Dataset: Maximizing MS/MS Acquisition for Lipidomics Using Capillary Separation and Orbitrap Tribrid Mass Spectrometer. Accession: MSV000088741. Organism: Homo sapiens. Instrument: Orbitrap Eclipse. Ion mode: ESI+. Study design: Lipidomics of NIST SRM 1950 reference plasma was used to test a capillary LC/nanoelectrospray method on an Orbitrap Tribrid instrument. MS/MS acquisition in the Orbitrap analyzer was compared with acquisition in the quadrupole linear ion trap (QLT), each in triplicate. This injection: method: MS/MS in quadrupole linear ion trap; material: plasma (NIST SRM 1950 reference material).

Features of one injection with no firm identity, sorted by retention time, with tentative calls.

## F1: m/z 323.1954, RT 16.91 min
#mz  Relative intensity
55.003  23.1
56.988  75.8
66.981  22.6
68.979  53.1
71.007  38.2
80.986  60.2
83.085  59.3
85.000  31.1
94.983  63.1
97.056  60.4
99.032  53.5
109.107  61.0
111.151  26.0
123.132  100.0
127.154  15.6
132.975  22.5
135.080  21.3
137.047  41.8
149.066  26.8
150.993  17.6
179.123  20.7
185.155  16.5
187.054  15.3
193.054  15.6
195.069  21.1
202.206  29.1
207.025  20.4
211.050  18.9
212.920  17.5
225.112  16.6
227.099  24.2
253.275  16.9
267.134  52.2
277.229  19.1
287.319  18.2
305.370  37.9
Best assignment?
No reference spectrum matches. No confident formula.

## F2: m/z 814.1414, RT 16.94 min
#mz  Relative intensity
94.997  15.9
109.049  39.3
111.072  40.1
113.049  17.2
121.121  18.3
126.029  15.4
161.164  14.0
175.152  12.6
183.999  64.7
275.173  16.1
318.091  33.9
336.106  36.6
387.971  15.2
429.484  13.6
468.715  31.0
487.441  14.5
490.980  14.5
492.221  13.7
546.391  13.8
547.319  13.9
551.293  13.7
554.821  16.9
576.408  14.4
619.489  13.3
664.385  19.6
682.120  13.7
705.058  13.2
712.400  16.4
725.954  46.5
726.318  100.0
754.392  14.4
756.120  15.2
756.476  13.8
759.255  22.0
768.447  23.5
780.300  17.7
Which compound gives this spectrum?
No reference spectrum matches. No confident formula.

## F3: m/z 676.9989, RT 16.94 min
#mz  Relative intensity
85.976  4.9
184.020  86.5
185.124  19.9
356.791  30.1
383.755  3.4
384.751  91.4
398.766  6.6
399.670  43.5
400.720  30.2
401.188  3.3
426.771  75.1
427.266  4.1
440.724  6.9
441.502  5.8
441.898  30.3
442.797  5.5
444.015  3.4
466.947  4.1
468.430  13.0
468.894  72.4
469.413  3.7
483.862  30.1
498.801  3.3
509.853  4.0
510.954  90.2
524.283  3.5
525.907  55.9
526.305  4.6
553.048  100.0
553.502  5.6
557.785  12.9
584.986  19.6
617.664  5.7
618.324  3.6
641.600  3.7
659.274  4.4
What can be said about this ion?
Reads as inorganic or metal-containing ion.

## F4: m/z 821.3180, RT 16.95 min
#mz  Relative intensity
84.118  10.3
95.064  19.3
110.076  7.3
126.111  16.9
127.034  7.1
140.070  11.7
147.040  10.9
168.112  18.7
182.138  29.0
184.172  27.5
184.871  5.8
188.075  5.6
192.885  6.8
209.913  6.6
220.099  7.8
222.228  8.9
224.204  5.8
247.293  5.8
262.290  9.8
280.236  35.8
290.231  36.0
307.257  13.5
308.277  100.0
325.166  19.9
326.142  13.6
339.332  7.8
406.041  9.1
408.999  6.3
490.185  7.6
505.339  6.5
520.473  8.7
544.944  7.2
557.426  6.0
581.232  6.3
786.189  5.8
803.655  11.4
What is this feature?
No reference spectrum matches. No confident formula.

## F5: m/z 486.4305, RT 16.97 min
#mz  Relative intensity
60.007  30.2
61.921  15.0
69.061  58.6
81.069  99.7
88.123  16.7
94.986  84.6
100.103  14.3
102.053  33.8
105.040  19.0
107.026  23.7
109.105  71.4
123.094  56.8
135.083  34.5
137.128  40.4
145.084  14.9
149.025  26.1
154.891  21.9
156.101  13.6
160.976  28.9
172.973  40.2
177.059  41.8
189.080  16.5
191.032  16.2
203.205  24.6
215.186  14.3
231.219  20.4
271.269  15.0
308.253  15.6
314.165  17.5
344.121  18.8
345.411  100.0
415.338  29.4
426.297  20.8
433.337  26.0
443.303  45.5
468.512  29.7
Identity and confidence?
Best ion formula, uncertain: C32H56NO2+. Some main peaks are unassigned, so the spectrum may be mixed.

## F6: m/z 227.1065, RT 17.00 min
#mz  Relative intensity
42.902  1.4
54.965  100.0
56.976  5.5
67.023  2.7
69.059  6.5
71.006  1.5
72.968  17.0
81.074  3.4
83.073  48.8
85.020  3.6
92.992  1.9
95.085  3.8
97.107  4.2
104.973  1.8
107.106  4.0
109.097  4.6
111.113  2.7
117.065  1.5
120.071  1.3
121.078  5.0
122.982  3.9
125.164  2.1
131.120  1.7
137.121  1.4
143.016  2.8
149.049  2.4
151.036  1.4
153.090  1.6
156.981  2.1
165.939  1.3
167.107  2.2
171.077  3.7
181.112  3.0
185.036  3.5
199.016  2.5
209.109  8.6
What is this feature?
Best ion formula, uncertain: C15H15O2+. May be an in-source fragment. Some main peaks are unassigned, so the spectrum may be mixed.

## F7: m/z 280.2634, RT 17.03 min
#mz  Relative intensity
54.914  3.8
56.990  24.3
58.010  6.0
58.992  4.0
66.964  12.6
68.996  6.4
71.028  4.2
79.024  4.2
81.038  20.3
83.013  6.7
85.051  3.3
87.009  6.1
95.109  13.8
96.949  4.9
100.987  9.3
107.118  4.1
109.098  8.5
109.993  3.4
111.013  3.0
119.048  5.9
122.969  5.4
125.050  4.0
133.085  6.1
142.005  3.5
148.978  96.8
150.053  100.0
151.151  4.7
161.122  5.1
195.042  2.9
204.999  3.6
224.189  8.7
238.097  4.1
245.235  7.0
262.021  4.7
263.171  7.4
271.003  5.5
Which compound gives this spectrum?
Best ion formula, uncertain: C18H34NO+. Some main peaks are unassigned, so the spectrum may be mixed.

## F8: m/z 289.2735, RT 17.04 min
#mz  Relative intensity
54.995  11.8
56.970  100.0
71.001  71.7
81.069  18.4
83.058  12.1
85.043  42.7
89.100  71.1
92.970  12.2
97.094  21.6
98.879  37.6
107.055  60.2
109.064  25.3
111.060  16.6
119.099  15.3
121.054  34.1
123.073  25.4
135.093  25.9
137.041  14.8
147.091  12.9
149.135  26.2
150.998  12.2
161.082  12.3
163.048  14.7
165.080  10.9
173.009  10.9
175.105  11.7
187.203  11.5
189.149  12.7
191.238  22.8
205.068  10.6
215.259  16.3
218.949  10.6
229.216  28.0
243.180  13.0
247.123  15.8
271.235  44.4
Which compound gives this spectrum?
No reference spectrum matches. No confident formula.

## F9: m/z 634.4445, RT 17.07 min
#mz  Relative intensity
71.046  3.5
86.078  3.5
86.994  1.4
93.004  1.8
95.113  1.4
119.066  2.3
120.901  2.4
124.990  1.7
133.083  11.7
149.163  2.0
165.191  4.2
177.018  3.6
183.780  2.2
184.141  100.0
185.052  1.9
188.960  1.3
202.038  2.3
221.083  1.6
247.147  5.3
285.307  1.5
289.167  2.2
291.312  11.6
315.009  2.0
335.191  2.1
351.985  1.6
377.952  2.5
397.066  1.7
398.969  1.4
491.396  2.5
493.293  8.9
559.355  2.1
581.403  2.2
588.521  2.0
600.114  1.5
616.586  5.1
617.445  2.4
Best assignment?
Best ion formula, uncertain: C33H65NO8P+. Some main peaks are unassigned, so the spectrum may be mixed.

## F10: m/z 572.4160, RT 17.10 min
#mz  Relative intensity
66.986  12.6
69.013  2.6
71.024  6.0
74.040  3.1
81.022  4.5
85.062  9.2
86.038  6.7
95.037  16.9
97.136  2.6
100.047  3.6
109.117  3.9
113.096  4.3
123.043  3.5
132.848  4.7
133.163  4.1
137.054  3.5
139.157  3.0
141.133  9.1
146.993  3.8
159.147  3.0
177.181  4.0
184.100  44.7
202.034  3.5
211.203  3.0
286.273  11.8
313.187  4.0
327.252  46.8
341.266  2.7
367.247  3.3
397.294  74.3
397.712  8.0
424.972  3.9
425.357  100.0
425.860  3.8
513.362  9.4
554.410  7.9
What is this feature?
Best ion formula, uncertain: C31H58NO8+.

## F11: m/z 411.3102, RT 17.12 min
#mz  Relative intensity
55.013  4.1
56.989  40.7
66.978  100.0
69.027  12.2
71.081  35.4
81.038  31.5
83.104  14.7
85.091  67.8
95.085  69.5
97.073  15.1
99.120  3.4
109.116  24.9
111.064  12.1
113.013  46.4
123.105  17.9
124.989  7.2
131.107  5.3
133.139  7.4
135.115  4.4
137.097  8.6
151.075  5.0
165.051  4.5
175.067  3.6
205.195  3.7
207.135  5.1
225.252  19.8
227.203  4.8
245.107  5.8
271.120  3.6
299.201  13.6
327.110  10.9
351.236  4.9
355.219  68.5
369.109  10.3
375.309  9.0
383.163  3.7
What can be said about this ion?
Best ion formula, uncertain: C24H43O5+. Some main peaks are unassigned, so the spectrum may be mixed.

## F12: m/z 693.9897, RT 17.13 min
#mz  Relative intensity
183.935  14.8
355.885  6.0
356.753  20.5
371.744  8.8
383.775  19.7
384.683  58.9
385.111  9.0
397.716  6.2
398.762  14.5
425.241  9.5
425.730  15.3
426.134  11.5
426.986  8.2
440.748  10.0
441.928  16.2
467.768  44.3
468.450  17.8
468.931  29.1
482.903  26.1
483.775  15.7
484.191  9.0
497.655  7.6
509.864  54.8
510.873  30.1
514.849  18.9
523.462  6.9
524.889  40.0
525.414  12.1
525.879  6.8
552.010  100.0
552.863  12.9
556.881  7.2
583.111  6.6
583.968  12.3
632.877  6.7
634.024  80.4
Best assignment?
Reads as inorganic or metal-containing ion.

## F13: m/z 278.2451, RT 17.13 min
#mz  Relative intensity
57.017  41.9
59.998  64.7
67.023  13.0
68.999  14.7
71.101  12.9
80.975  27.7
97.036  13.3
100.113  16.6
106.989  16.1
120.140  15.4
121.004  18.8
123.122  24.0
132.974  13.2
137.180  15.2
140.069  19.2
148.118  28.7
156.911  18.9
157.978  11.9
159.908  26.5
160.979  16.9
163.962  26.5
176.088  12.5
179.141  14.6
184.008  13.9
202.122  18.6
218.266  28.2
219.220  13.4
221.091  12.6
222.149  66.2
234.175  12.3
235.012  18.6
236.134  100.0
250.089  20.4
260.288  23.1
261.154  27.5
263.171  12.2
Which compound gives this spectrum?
Best ion formula, uncertain: C16H33NNaO+. Another ion of the same compound would help confirm this.

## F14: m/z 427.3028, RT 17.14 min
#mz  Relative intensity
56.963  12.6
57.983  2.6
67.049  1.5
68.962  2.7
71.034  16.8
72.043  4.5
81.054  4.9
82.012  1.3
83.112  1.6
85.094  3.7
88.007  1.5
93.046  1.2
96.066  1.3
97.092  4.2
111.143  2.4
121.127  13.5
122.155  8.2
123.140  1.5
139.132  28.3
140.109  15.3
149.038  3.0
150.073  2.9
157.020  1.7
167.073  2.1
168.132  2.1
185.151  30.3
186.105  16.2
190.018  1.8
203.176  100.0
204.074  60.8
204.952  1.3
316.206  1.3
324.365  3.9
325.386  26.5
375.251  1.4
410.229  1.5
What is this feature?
Best ion formula, uncertain: C22H44NaO6+.

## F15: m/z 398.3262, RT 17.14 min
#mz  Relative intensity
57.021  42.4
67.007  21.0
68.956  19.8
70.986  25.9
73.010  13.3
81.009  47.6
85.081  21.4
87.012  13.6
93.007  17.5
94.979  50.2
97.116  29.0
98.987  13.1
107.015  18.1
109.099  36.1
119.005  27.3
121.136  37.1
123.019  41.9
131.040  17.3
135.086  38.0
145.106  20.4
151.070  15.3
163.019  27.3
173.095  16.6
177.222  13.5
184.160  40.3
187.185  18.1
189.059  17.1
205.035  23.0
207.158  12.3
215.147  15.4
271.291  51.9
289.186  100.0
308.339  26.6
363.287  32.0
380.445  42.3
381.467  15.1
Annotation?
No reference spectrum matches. No confident formula. Mass differences fit H2O + NH3 to 363.287.
